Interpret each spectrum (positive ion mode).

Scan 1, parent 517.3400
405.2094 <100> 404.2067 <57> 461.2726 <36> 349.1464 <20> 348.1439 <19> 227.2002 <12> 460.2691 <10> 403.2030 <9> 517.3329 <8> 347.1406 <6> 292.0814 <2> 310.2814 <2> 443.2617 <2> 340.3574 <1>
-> Formula candidates: C27H49O9+ (68% of fragment height). Retention time: 31.9 min.

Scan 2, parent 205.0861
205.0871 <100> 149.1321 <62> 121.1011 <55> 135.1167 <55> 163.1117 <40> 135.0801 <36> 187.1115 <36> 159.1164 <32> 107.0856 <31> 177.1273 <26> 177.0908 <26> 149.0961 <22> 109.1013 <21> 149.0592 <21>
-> Ion formula C12H13O3+; adduct and structure open. A better scan would help confirm this. Retention time: 33.9 min.

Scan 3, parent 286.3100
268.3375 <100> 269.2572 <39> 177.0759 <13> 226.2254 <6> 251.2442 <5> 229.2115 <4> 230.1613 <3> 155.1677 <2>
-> Best ion formula, uncertain: C18H40NO+. Retention time: 32.0 min.

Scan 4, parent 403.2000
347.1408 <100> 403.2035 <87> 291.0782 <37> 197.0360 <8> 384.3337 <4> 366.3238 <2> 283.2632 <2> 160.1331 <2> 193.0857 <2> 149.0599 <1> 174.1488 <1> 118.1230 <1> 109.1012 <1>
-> Best ion formula, uncertain: C23H32O4P+. Confidence 0.60. Retention time: 31.7 min.
Candidates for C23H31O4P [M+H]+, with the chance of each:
  16% Cc1cc2c(c(C(C)(C)C)c1)OP(=O)(O)Oc1c(cc(C)cc1C(C)(C)C)C2
  84% something else
Peak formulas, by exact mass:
  197.0360 C9H10O3P+
  291.0782 C15H16O4P+ (C8H16 lost)
  347.1408 C19H24O4P+ (C4H8 lost)
  403.2035 precursor

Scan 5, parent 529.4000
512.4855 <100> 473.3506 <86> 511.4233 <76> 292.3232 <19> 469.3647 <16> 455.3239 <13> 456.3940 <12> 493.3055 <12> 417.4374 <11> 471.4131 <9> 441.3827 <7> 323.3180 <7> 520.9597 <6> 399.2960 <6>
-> Best ion formula, uncertain: C32H53N2O4+. A better scan would help confirm this. Retention time: 32.7 min.

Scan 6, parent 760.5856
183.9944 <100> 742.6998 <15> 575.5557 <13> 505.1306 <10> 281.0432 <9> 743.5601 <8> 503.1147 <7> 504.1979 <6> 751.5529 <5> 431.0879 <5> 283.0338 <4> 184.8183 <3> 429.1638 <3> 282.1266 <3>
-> Best ion formula, uncertain: C42H83NO8P+. Likely class: Glycerophospholipids. Confidence 0.86. Retention time: 31.6 min.
Peak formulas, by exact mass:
  743.5601 C42H80O8P+ (NH3 lost)

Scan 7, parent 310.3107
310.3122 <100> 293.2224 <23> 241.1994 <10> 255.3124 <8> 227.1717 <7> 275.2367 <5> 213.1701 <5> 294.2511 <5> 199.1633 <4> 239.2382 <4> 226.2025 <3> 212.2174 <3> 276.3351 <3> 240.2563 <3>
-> Best ion formula, uncertain: C20H40NO+. Retention time: 33.2 min.

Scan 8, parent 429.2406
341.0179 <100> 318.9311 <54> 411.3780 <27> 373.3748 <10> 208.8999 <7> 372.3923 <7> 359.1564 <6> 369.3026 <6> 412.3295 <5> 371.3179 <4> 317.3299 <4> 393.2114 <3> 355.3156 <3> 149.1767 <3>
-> Likely siloxane background ion. A better scan would help confirm this. Confidence 0.93. Retention time: 32.5 min.

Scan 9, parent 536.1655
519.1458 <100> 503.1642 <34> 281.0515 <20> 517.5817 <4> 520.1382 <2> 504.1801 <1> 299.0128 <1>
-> Likely siloxane background ion. A better scan would help confirm this. Confidence 0.93. Retention time: 32.3 min.

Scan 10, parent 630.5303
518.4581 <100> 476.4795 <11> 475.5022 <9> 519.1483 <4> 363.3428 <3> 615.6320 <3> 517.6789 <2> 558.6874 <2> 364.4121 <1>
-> Best ion formula, uncertain: C36H72NO7+. Confidence 0.68. Retention time: 33.3 min.
Peak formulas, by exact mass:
  476.4795 C32H62NO+ (C4H10O6 lost)
  518.4581 C33H60NO3+ (C3H12O4 lost)

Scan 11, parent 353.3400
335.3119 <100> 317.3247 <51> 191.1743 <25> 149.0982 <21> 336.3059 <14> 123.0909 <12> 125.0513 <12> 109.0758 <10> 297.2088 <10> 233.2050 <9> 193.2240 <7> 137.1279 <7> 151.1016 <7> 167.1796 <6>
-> Ion formula C23H45O2+; adduct and structure open. A better scan would help confirm this. Much of the strong signal is not assigned to this ion. Retention time: 33.0 min.

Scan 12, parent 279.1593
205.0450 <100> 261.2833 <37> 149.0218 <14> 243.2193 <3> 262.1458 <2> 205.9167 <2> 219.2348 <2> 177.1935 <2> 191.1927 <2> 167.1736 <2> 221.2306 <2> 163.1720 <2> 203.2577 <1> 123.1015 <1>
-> Ion formula C16H23O4+; adduct and structure open. A better scan would help confirm this. Much of the strong signal is not assigned to this ion. Retention time: 31.7 min.

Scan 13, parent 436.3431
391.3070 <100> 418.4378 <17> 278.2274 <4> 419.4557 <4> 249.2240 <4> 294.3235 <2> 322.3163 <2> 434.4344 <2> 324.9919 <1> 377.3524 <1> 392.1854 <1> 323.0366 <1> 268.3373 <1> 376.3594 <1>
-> Best ion formula, uncertain: C26H46NO4+. Confidence 0.76. Retention time: 32.4 min.
Candidates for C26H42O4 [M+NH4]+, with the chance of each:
  29% Maxacalcitol, C=C1C(=CC=C2CCCC3(C)C2CCC3C(C)OCCC(C)(C)O)CC(O)CC1O
  4% Diisononyl phthalate, CC(C)CCCCCCOC(=O)c1ccccc1C(=O)OCCCCCCC(C)C
  67% something else
Peak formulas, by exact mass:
  391.3070 C24H41NO3+•

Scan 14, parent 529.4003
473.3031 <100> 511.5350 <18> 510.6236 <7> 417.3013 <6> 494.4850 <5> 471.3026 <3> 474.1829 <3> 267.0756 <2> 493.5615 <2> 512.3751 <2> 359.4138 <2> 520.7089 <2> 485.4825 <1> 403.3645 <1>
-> Ion formula C32H53N2O4+; adduct and structure open. Another ion of the same compound would help confirm this. Much of the strong signal is not assigned to this ion. Retention time: 31.6 min.

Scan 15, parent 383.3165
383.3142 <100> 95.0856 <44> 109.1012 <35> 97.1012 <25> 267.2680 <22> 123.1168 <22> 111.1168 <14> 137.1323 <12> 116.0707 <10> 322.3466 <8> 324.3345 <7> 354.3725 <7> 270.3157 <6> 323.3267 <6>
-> Best ion formula, uncertain: C23H43O4+. Confidence 0.56. Retention time: 33.9 min.
Peak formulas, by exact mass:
  95.0856 C7H11+
  97.1012 C7H13+
  109.1012 C8H13+
  111.1168 C8H15+
  123.1168 C9H15+
  137.1323 C10H17+
  267.2680 C18H35O+ (C5H8O3 lost)
  383.3142 precursor

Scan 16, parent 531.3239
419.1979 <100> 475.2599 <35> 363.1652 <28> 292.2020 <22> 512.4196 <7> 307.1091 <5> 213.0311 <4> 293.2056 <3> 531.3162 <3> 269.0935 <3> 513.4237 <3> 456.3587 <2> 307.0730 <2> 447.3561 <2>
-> Best ion formula, uncertain: C31H48O5P+. Confidence 0.62. Retention time: 32.6 min.
Peak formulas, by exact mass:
  307.1091 C16H20O4P+
  419.1979 C23H32O5P+ (C8H16 lost)
  475.2599 C27H40O5P+ (C4H8 lost)

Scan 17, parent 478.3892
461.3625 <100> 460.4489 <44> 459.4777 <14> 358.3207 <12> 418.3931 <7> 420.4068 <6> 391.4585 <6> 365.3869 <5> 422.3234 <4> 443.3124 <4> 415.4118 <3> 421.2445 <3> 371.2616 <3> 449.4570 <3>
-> Best ion formula, uncertain: C29H52NO4+. Confidence 0.82. Retention time: 32.2 min.
Peak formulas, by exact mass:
  358.3207 C25H42O+•
  422.3234 C25H44NO4+ (C4H8 lost)
  461.3625 C29H49O4+ (NH3 lost)

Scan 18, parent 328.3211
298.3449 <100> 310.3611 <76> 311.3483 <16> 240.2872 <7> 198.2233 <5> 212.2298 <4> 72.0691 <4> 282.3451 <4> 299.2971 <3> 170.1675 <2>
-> Ion formula C20H42NO2+; adduct and structure open. A better scan would help confirm this. Retention time: 32.8 min.

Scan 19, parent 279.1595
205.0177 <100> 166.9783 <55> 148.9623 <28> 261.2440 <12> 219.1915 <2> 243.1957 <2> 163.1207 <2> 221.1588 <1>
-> Ion formula C16H23O4+; adduct and structure open. A better scan would help confirm this. Much of the strong signal is not assigned to this ion. Retention time: 32.6 min.

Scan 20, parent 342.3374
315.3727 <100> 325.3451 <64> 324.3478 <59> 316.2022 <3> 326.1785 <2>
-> Best ion formula, uncertain: C21H44NO2+. Much of the strong signal is not assigned to this ion. Retention time: 32.1 min.

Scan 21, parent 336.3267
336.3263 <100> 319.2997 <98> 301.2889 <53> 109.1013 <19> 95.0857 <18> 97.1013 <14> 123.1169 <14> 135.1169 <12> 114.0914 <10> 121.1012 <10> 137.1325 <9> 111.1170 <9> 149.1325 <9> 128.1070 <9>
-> Ion formula C22H42NO+; adduct and structure open. Confidence 0.99. Retention time: 31.8 min.
Peak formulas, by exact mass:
  95.0857 C7H11+
  97.1013 C7H13+
  109.1013 C8H13+
  111.1170 C8H15+
  114.0914 C6H12NO+
  121.1012 C9H13+
  123.1169 C9H15+
  128.1070 C7H14NO+
  135.1169 C10H15+
  137.1325 C10H17+ (C12H25NO lost)
  149.1325 C11H17+ (C11H25NO lost)
  301.2889 C22H37+ (H2O + NH3 lost)
  319.2997 C22H39O+ (NH3 lost)
  336.3263 precursor

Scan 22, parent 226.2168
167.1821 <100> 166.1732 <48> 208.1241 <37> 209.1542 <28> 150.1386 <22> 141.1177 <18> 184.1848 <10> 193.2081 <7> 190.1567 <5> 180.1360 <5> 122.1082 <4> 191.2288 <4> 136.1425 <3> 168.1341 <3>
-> Best ion formula, uncertain: C14H28NO+. A better scan would help confirm this. Much of the strong signal is not assigned to this ion. Retention time: 33.8 min.

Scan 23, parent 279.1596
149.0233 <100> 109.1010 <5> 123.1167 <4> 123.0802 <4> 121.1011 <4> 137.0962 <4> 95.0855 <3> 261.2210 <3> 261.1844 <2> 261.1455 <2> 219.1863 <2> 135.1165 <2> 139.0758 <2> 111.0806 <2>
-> Ion C16H23O4+, likely [M+H]+ of C16H22O4; structure open. Likely class: Benzene and substituted derivatives. Confidence 0.95. Retention time: 33.7 min.
Candidates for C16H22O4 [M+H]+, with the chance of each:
  30% Dibutyl phthalate, CCCCOC(=O)c1ccccc1C(=O)OCCCC
  7% Diisobutyl phthalate, CC(C)COC(=O)c1ccccc1C(=O)OCC(C)C
  5% MEHP, CCCCC(CC)COC(=O)c1ccccc1C(=O)O
  58% something else
Peak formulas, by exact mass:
  109.1010 C8H13+ (C8H10O4 lost)
  149.0233 C8H5O3+ (C8H18O lost)

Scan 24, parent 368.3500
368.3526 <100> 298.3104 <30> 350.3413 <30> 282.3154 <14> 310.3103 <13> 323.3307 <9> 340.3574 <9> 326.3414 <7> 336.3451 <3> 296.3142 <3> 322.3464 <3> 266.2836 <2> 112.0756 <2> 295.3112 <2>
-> Best ion formula, uncertain: C23H46NO2+. A better scan would help confirm this. Confidence 0.81. Retention time: 33.6 min.
Peak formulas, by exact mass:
  112.0756 C6H10NO+
  266.2836 C18H36N+ (C5H10O2 lost)
  282.3154 C19H40N+ (C4H6O2 lost)
  298.3104 C19H40NO+ (C4H6O lost)
  310.3103 C20H40NO+ (C3H6O lost)
  322.3464 C22H44N+ (CH2O2 lost)
  323.3307 C22H43O+ (CH3NO lost)
  326.3414 C21H44NO+ (C2H2O lost)
  340.3574 C22H46NO+ (CO lost)
  350.3413 C23H44NO+ (H2O lost)
  368.3526 precursor

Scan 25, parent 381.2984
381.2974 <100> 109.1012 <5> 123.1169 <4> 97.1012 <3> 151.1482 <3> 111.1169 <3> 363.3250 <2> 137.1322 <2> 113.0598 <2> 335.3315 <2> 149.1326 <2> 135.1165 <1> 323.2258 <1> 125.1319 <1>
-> Low-mass fragments fit 151.1482 C11H19+, 149.1326 C11H17+, 137.1322 C10H17+, 135.1165 C10H15+, 125.1319 C9H17+, 123.1169 C9H15+, 111.1169 C8H15+, 109.1012 C8H13+, 97.1012 C7H13+. Retention time: 31.9 min.

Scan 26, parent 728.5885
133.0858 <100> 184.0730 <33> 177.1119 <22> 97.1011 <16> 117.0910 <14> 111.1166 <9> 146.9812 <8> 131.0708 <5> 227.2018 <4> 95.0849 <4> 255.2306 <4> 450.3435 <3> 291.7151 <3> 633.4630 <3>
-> Low-mass fragments fit 111.1166 C8H15+, 97.1011 C7H13+. Retention time: 32.8 min.

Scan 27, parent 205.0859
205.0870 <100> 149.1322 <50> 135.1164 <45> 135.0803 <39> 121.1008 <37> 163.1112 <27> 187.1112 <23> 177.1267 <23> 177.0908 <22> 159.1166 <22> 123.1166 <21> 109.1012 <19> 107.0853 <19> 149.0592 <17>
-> Ion formula C12H13O3+; adduct and structure open. Retention time: 32.8 min.

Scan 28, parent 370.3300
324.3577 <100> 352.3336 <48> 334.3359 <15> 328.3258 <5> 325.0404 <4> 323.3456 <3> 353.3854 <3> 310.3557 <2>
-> Ion formula C22H44NO3+; adduct and structure open. A better scan would help confirm this. Much of the strong signal is not assigned to this ion. Retention time: 33.3 min.

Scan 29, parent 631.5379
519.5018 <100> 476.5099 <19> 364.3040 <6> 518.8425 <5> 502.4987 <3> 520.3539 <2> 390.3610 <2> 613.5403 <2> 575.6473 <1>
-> Likely inorganic or metal-containing ion. Confidence 0.80. Retention time: 31.6 min.

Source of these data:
Species: Homo sapiens
Acquired on: LTQ Orbitrap Velos
This injection: material: primary lung fibroblasts; treatment: mock infection (control); time: 36 h; method: lipidomics LC-MS/MS, HSST3 column, positive mode
Project: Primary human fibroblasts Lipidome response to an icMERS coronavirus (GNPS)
